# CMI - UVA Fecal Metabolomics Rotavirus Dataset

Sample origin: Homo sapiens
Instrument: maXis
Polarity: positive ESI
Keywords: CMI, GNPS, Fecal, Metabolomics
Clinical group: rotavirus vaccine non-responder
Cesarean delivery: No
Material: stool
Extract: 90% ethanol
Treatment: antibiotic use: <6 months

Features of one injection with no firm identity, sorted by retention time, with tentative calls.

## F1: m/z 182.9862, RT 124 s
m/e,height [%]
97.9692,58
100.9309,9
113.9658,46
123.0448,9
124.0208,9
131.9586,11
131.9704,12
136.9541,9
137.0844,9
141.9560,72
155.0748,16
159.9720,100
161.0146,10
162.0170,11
Likely inorganic or metal-containing ion.

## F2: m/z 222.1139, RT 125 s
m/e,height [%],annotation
84.9603,2,
91.0539,2,
103.0539,2,
118.0653,4,C8H8N+
119.0735,8,
120.0794,4,
121.0855,2,
129.0706,2,
136.9540,2,
143.0733,4,
158.0968,16,C11H12N+
176.1082,100,C11H14NO+
177.1131,13,
222.1146,17,C12H16NO3+ (precursor)
[M+H]+ of C12H15NO3; best candidate, uncertain: 2-(2-oxopropylamino)-3-phenylpropanoic acid, CC(=O)CNC(Cc1ccccc1)C(=O)O.
Chance of each structure for C12H15NO3 [M+H]+: 2-(2-oxopropylamino)-3-phenylpropanoic acid, CC(=O)CNC(Cc1ccccc1)C(=O)O, p=0.54; other, p=0.46

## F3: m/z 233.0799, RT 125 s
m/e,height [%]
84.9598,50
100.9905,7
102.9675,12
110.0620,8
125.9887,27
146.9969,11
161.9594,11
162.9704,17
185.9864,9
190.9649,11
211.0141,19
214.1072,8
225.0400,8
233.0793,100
Tentative composition C11H14NaO4+. This scan alone may not settle the call. Some main peaks are unassigned, so the spectrum may be mixed.

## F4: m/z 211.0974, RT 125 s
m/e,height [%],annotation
77.0417,8,
84.9619,10,
95.0506,14,
105.0339,100,C7H5O+ benzoyl
106.0381,6,
108.9483,7,
110.9715,6,
123.0450,6,C7H7O2+ (piece *OC(=O)c1ccccc1)
148.0966,7,
149.0596,100,C9H9O2+ (piece *CCOC(=O)c1ccccc1)
153.0948,7,
162.9940,8,
165.0050,12,
170.9968,9,
[M+H]+ of C11H14O4, probably 2-(2-Hydroxyethoxy)ethyl benzoate, O=C(OCCOCCO)c1ccccc1. Likely class: Benzene and substituted derivatives. This scan alone may not settle the call.
Chance of each structure for C11H14O4 [M+H]+: 2-(2-Hydroxyethoxy)ethyl benzoate, O=C(OCCOCCO)c1ccccc1, p=0.71; other, p=0.29

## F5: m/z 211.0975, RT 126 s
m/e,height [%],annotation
77.0393,9,C6H5+
81.0351,5,
95.0462,5,
101.0138,5,
105.0326,62,
120.9532,5,
149.0604,100,C9H9O2+
150.0659,20,
151.0464,5,
153.0326,6,
154.0728,6,
163.9396,6,
175.0250,5,
194.0446,9,
C11H15O4+; most likely C11H14O4 as [M+H]+. No structure assigned. This scan alone may not settle the call.
Chance of each structure for C11H14O4 [M+H]+: 2-(2-Hydroxyethoxy)ethyl benzoate, O=C(OCCOCCO)c1ccccc1, p=0.34; 2-(methoxymethoxy)ethyl benzoate, COCOCCOC(=O)c1ccccc1, p=0.13; 2-(1-hydroxyethoxy)ethyl benzoate, CC(O)OCCOC(=O)c1ccccc1, p=0.04; other, p=0.49

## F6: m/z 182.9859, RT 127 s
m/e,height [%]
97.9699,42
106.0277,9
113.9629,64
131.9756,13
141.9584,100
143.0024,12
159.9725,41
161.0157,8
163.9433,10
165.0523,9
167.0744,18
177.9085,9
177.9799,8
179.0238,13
Likely inorganic or metal-containing ion.

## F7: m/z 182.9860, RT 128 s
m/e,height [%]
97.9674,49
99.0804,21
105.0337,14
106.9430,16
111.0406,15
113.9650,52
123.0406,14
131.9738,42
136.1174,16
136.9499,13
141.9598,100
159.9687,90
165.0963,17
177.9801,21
Likely inorganic or metal-containing ion.

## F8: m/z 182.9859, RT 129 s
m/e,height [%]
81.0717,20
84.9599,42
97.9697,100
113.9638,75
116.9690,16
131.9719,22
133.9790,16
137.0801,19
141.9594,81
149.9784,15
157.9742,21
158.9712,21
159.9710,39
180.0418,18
Likely inorganic or metal-containing ion.

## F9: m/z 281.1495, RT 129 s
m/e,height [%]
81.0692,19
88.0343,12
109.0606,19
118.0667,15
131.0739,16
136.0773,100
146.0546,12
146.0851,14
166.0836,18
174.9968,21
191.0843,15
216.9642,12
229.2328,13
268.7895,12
Tentative composition C14H21N2O4+. This scan alone may not settle the call. Some main peaks are unassigned, so the spectrum may be mixed.

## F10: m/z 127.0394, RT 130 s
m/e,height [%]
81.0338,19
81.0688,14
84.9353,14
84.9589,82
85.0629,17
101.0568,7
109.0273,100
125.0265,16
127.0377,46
Tentative composition C6H7O3+. This scan alone may not settle the call.

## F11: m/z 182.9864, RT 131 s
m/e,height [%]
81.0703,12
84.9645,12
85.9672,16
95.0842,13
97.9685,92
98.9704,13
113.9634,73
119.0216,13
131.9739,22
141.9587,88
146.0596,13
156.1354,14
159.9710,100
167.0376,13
Likely inorganic or metal-containing ion. This scan alone may not settle the call.

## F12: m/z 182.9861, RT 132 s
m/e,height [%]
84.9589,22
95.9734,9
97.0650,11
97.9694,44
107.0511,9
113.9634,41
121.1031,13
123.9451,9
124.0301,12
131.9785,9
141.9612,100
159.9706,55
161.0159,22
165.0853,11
Likely inorganic or metal-containing ion.

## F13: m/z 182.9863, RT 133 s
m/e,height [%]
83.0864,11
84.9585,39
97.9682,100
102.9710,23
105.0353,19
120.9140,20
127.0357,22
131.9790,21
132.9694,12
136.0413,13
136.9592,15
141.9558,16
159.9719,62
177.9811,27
Likely inorganic or metal-containing ion.

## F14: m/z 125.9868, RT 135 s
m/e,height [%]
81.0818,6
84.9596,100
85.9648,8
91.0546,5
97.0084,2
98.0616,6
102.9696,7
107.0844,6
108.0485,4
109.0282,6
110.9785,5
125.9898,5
Reads as calcium adduct ion (CaC3H4NO2+).

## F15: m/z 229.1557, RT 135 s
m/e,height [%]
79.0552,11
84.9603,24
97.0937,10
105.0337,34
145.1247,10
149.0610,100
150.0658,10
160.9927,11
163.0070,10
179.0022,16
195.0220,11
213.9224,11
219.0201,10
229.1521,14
Small ions: 79.0552 C6H7+.

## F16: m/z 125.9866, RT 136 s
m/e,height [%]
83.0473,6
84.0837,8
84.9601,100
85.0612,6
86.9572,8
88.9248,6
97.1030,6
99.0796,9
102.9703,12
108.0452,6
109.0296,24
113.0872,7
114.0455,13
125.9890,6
Likely inorganic or metal-containing ion.

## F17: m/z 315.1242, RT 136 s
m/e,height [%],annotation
105.0338,22,C7H5O+ benzoyl
119.0245,1,
149.0600,100,C9H9O2+ (piece *CCOC(=O)c1ccccc1)
150.0641,11,
150.9664,1,
156.0963,1,
157.0236,1,
188.9917,1,
215.0275,1,
218.0321,1,
226.0509,1,
283.1889,1,
[M+H]+ of C18H18O5, probably Diethylene glycol dibenzoate, O=C(OCCOCCOC(=O)c1ccccc1)c1ccccc1.
Chance of each structure for C18H18O5 [M+H]+: Diethylene glycol dibenzoate, O=C(OCCOCCOC(=O)c1ccccc1)c1ccccc1, p=0.84; other, p=0.16

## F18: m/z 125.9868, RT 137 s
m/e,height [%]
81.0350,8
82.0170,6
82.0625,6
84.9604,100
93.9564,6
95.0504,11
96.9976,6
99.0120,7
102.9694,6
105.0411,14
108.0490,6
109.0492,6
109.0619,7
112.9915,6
Likely inorganic or metal-containing ion. This scan alone may not settle the call.

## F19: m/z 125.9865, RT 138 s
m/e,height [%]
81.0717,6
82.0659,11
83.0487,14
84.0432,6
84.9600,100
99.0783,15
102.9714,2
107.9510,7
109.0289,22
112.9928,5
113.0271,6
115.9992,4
Likely inorganic or metal-containing ion.

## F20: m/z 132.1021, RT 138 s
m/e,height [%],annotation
84.9590,36,
86.0640,6,
86.0964,100,C5H12N+
87.0445,6,C4H7O2+
87.1022,10,
102.9701,16,
124.9408,5,
132.1008,25,C6H14NO2+ (precursor)
[M+H]+ of C6H13NO2; a weak lead is Leucine, CC(C)CC(N)C(=O)O or something close to it. Likely class: Carboxylic acids and derivatives.
Chance of each structure for C6H13NO2 [M+H]+: Leucine, CC(C)CC(N)C(=O)O, p=0.58; Isoleucine, CCC(C)C(N)C(=O)O, p=0.07; other, p=0.35

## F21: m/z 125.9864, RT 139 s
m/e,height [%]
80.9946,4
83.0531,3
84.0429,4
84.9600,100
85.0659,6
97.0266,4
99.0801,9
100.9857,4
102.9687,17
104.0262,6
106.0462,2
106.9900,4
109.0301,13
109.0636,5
Reads as calcium adduct ion (CaC3H4NO2+).

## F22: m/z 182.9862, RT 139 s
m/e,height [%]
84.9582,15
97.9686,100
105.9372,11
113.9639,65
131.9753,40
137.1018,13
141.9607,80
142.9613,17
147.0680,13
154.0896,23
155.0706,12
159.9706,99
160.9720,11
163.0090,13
Likely inorganic or metal-containing ion.

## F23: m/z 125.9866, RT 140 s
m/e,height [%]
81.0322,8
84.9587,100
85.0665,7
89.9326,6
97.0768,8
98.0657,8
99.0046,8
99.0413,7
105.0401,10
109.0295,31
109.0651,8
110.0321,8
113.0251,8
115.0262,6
Likely inorganic or metal-containing ion. This scan alone may not settle the call.

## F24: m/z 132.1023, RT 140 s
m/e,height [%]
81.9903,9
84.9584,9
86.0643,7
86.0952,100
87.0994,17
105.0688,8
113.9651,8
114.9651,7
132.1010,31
Composition C6H14NO2+; not identified further. This scan alone may not settle the call.

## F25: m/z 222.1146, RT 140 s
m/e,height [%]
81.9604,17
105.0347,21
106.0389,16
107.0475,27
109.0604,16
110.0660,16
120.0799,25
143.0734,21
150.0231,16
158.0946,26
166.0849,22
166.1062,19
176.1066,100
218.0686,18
Tentative composition C12H16NO3+. This scan alone may not settle the call. Some main peaks are unassigned, so the spectrum may be mixed.

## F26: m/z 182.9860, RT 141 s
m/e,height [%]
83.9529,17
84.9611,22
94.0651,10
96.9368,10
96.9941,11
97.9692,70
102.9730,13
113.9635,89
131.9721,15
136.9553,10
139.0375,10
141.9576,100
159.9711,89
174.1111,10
Likely inorganic or metal-containing ion.

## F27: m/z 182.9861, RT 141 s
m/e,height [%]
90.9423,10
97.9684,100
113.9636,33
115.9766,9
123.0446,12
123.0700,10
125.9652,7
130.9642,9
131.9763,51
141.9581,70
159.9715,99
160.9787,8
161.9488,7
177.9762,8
Likely inorganic or metal-containing ion.

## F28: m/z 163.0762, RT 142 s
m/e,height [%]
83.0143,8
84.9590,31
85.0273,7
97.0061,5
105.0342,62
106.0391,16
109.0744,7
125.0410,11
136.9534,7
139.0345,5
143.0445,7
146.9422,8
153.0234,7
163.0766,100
C10H11O2+; most likely C10H10O2 as [M+H]+. No structure assigned.

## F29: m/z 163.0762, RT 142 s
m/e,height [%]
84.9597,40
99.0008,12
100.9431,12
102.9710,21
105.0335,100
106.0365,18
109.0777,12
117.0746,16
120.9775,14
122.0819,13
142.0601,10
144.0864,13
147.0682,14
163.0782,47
Composition C10H11O2+; not identified further.
